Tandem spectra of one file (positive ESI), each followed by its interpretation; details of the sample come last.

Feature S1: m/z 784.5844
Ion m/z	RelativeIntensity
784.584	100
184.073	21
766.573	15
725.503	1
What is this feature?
C44H83NO8P+; most likely C44H82NO8P as [M+H]+. No structure assigned. Class: Glycerophospholipids. Estimated probability 0.82. RT = 299 s.
Assigned peaks: 184.073 C5H15NO4P+ | 766.573 C44H81NO7P+ (loss of H2O) | 784.584 C44H83NO8P+ (precursor)

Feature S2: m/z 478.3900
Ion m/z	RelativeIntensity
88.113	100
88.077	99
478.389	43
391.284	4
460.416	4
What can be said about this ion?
Ion formula probably C29H52NO4+. Estimated probability 0.87. RT = 301 s.
Assigned peaks: 88.077 C4H10NO+ | 88.113 C5H14N+ | 391.284 C24H39O4+ (loss of C5H13N) | 478.389 C29H52NO4+ (precursor)

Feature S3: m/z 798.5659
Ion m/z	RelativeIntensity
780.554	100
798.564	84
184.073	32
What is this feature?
C44H81NO9P+; most likely C44H80NO9P as [M+H]+. No structure assigned. Class: Glycerophospholipids. Estimated probability 0.89. RT = 302 s.
Assigned peaks: 184.073 C5H15NO4P+ | 780.554 C44H79NO8P+ (loss of H2O) | 798.564 C44H81NO9P+ (precursor)

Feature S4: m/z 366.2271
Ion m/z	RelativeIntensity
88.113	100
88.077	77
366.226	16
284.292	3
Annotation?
Candidate ion formulas, none certain: C20H32NO5+, score 0.61. Assuming C20H32NO5+: assigned ions: 88.113 C5H14N+, 88.077 C4H10NO+. RT = 303 s

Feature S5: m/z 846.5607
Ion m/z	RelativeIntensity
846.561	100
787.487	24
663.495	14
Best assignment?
Likely the lipid PC 38:5;O (C46H82NO9P, [M+Na]+). Estimated probability 0.87. RT = 305 s.
Assigned peaks: 787.487 C43H73NaO9P+ (loss of C3H9N) | 846.561 C46H82NNaO9P+ (precursor)

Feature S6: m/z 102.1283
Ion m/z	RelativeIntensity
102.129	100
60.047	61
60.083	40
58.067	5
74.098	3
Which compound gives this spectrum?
Ion formula probably C6H16N+. May be an in-source fragment. RT = 305 s

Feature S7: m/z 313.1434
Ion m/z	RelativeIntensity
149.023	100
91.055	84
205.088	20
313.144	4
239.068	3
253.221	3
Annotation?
[M+H]+ of C19H20O4; probably Benzyl butyl phthalate, CCCCOC(=O)c1ccccc1C(=O)OCc1ccccc1 or a near isomer. Class: Benzene and substituted derivatives. Estimated probability 0.90. RT = 306 s.
Structure candidates for C19H20O4 [M+H]+, most likely first: Benzyl butyl phthalate, CCCCOC(=O)c1ccccc1C(=O)OCc1ccccc1, p=0.90 | not listed, p=0.10
Assigned peaks: 91.055 C7H7+ | 149.023 C8H5O3+ (loss of C11H16O) | 313.144 C19H21O4+ (precursor)

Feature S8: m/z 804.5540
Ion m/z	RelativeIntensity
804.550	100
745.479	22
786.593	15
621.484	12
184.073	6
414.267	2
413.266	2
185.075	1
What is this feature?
Ion formula probably C44H80NNaO8P+. Estimated probability 0.69. RT = 307 s.
Assigned peaks: 745.479 C41H71NaO8P+ (loss of C3H9N) | 804.550 C44H80NNaO8P+ (precursor)

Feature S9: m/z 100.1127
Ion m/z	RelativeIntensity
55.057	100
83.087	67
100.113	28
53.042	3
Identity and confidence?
Composition C6H14N+; not identified further. Some main peaks are unassigned, so the spectrum may be mixed. RT = 308 s

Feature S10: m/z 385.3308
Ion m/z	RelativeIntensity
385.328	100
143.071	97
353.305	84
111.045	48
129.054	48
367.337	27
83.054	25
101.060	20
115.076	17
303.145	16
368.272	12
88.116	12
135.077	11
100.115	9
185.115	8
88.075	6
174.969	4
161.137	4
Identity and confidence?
Tentatively 6-O-hexadecyl 1-O-methyl hexanedioate, CCCCCCCCCCCCCCCCOC(=O)CCCCC(=O)OC or a related isomer (C23H44O4, [M+H]+). Estimated probability 0.67. RT = 309 s.
Structure candidates for C23H44O4 [M+H]+, most likely first: 6-O-hexadecyl 1-O-methyl hexanedioate, CCCCCCCCCCCCCCCCOC(=O)CCCCC(=O)OC, p=0.67 | not listed, p=0.33
Assigned peaks: 101.060 C5H9O2+ | 111.045 C6H7O2+ | 115.076 C6H11O2+ | 129.054 C6H9O3+ | 143.071 C7H11O3+ | 353.305 C22H41O3+ (loss of CH4O) | 385.328 C23H45O4+ (precursor)

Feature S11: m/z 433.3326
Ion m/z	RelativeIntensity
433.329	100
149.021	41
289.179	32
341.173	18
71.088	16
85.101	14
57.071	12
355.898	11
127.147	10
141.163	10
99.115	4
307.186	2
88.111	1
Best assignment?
Composition C27H45O4+; not identified further. A better scan would help confirm this. RT = 309 s

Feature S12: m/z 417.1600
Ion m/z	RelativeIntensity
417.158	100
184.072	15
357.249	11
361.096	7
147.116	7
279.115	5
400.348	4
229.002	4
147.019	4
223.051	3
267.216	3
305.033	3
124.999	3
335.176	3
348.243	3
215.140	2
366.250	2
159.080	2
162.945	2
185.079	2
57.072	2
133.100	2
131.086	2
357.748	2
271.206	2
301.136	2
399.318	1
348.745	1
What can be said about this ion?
Losses from the precursor: C4H8 to 361.096. By mass alone: 131.086 C10H11+. RT = 311 s

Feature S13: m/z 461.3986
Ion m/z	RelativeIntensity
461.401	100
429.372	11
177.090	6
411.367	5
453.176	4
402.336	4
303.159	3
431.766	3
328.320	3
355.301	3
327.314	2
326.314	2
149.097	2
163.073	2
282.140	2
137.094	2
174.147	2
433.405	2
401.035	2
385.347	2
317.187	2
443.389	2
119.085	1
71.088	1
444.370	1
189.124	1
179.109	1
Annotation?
Ion formula probably C30H53O3+. RT = 311 s

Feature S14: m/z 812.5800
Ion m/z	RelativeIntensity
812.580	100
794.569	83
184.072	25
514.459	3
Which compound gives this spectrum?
C45H83NO9P+; most likely C45H82NO9P as [M+H]+. No structure assigned. Class: Glycerophospholipids. Estimated probability 0.87. RT = 312 s.
Assigned peaks: 184.072 C5H15NO4P+ | 794.569 C45H81NO8P+ (loss of H2O) | 812.580 C45H83NO9P+ (precursor)

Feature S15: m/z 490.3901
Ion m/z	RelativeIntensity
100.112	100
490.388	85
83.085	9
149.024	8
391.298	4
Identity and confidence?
C30H52NO4+; most likely C30H51NO4 as [M+H]+. No structure assigned. Estimated probability 0.87. RT = 314 s.
Assigned peaks: 83.085 C6H11+ | 100.112 C6H14N+ | 149.024 C8H5O3+ | 490.388 C30H52NO4+ (precursor)

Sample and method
Run type: pooled QC
Project: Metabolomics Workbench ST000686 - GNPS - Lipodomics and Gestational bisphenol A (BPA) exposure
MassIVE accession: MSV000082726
